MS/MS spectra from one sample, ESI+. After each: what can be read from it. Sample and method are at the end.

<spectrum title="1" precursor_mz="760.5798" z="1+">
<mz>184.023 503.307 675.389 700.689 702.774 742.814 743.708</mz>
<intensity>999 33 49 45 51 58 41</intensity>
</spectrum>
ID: Probably PC 34:1, C42H82NO8P, as [M+H]+. Estimated probability 0.71. Retention time: 5259 s.
Peak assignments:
184.023 = C7H6NO5+

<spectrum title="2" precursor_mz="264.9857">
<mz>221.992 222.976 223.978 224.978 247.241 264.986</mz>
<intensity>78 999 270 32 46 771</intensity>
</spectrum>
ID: Neutral losses: C2H2O to 222.976. Candidate ion formulas, none certain: C4H11O9P2+ (score 0.11, explains 29%). Retention time: 5292 s.

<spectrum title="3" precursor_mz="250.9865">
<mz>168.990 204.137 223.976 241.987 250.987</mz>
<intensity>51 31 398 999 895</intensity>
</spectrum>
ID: Reads as inorganic or metal-containing ion. Estimated probability 0.80. Retention time: 5259 s.

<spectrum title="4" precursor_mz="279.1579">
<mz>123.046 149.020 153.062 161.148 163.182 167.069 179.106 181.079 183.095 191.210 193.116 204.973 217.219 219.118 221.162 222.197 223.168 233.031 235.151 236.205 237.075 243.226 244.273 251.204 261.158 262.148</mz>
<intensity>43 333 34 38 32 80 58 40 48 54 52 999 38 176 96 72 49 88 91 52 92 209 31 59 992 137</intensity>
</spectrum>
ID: Tentative composition C16H23O4+. Some main peaks are unassigned, so the spectrum may be mixed. Retention time: 5288 s.

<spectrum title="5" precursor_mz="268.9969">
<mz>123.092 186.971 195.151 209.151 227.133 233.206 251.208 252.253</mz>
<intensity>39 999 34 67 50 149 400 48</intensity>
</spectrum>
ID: Reads as salt cluster ion (C6H9O6Na4+). A better scan would help confirm this. Estimated probability 0.95. Retention time: 5264 s.

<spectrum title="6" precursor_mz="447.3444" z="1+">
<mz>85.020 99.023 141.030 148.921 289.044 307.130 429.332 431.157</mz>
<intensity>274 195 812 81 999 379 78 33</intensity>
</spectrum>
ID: Tentative composition C28H47O4+. A better scan would help confirm this. Some main peaks are unassigned, so the spectrum may be mixed. Retention time: 5309 s.

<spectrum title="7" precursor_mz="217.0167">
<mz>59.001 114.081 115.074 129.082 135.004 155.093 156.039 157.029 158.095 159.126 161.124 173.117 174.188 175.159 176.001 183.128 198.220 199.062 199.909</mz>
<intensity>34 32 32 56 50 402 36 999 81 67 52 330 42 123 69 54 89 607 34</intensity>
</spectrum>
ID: No confident match or formula. Retention time: 5310 s.

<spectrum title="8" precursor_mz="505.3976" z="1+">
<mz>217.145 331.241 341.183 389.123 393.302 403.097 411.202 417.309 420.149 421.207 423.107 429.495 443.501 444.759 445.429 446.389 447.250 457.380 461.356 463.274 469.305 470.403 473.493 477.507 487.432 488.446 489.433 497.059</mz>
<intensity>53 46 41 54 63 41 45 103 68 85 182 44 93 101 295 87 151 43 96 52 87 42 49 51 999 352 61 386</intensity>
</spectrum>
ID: Tentative composition C30H53N2O4+. A better scan would help confirm this. Retention time: 5256 s.

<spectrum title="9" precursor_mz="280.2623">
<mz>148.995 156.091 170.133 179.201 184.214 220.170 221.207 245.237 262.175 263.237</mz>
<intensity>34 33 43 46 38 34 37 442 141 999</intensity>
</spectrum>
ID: Composition C18H34NO+; not identified further. A better scan would help confirm this. Estimated probability 0.98. Retention time: 5286 s.
Peak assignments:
263.237 = C18H31O+ (loss of NH3)

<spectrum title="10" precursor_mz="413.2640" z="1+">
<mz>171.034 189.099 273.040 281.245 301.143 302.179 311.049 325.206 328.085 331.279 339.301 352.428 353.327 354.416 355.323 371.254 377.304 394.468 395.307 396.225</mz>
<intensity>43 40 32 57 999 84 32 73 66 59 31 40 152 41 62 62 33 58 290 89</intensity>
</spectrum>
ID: Tentative composition C24H38NaO4+. Retention time: 5295 s.

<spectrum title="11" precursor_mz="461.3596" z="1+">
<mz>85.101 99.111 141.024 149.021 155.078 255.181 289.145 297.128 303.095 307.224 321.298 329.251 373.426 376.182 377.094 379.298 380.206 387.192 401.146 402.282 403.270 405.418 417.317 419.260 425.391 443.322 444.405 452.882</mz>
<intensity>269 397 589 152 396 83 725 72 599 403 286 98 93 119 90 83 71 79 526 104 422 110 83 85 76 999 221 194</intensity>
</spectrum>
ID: Tentative composition C29H49O4+. A better scan would help confirm this. Some main peaks are unassigned, so the spectrum may be mixed. Retention time: 5318 s.

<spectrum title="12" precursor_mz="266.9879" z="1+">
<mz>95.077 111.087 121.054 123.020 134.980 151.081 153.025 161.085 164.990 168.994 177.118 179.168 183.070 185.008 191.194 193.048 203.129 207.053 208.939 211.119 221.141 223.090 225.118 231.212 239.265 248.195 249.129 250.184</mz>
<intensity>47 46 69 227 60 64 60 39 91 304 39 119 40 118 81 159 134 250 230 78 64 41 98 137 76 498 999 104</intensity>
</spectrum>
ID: Reads as inorganic or metal-containing ion. A better scan would help confirm this. Estimated probability 0.78. Retention time: 5292 s.

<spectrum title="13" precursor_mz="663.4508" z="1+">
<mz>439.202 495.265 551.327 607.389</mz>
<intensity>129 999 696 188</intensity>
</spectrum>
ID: [M+H]+ of C42H63O4P; best candidate, uncertain: Tris(2,4-di-tert-butylphenyl)phosphate, CC(C)(C)c1ccc(OP(=O)(Oc2ccc(C(C)(C)C)cc2C(C)(C)C)Oc2ccc(C(C)(C)C)cc2C(C)(C)C)c(C(C)(C)C)c1. Likely class: Organic phosphoric acids and derivatives. Estimated probability 0.54. Retention time: 5256 s.
Ranked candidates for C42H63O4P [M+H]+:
0.54 Tris(2,4-di-tert-butylphenyl)phosphate, CC(C)(C)c1ccc(OP(=O)(Oc2ccc(C(C)(C)C)cc2C(C)(C)C)Oc2ccc(C(C)(C)C)cc2C(C)(C)C)c(C(C)(C)C)c1
0.04 tris(3,5-ditert-butylphenyl) phosphate, CC(C)(C)c1cc(OP(=O)(Oc2cc(C(C)(C)C)cc(C(C)(C)C)c2)Oc2cc(C(C)(C)C)cc(C(C)(C)C)c2)cc(C(C)(C)C)c1
0.42 none of these
Peak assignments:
439.202 = C26H32O4P+
495.265 = C30H40O4P+
551.327 = C34H48O4P+
607.389 = C38H56O4P+ (loss of C4H8)

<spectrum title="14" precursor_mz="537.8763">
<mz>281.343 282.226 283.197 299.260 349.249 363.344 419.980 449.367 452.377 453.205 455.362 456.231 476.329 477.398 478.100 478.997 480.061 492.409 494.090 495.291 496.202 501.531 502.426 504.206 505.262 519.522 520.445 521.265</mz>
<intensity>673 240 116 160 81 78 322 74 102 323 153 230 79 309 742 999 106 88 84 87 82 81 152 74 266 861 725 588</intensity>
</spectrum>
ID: Reads as inorganic or metal-containing ion. A better scan would help confirm this. Estimated probability 0.78. Retention time: 5282 s.

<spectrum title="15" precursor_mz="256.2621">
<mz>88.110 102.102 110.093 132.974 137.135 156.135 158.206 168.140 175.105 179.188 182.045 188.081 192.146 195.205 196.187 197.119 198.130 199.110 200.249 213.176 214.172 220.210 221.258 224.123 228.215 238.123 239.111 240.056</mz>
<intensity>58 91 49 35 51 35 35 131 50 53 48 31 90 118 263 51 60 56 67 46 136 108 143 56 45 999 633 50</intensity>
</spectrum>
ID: Tentative composition C16H34NO+. Some main peaks are unassigned, so the spectrum may be mixed. Retention time: 5283 s.

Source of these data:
Species: Homo sapiens
MS platform: LTQ Orbitrap Velos
Preparation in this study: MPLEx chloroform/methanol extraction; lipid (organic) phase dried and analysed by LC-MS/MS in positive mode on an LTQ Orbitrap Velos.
Sample: treatment: MERS-CoV delta35 mutant infection; time: 3 hours; material: Calu-3 2B4 cells; method: lipidomics, positive mode
Study: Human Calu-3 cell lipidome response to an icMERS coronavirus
